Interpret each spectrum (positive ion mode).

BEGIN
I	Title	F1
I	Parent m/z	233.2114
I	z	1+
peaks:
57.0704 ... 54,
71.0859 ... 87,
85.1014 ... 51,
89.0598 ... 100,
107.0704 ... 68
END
Tentatively 2-(2-nonoxyethoxy)ethanol, CCCCCCCCCOCCOCCO (C13H28O3, [M+H]+). Class: Organooxygen compounds. Observed at 8.1 min.
Peaks:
107.0704 C4H11O3+
85.1014 C6H13+
71.0859 C5H11+
57.0704 C4H9+
Structure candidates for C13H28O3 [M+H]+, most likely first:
2-(2-nonoxyethoxy)ethanol, CCCCCCCCCOCCOCCO: 0.58
2-[2-(7-methyloctoxy)ethoxy]ethanol, CC(C)CCCCCCOCCOCCO: 0.04
something else: 0.38

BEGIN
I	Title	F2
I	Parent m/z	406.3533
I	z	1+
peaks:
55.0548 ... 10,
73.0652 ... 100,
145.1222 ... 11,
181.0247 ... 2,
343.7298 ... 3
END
Tentative composition C22H48NO5+. This ion alone may not settle the call. Observed at 8.2 min.
Peaks:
145.1222 C8H17O2+
73.0652 C4H9O+
55.0548 C4H7+

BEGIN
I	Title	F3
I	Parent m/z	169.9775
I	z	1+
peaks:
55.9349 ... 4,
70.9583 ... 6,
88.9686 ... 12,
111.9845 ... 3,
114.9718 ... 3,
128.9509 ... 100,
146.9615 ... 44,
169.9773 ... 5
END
Reads as inorganic or metal-containing ion. Observed at 8.3 min.

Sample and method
Organism or sample type: Mus musculus
Acquired on: Q Exactive
Study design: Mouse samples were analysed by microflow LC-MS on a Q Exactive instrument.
Preparation in this study: Microflow LC on a Q Exactive.
Method: microflow LC, Q Exactive
Title: 07192021 samples QE data
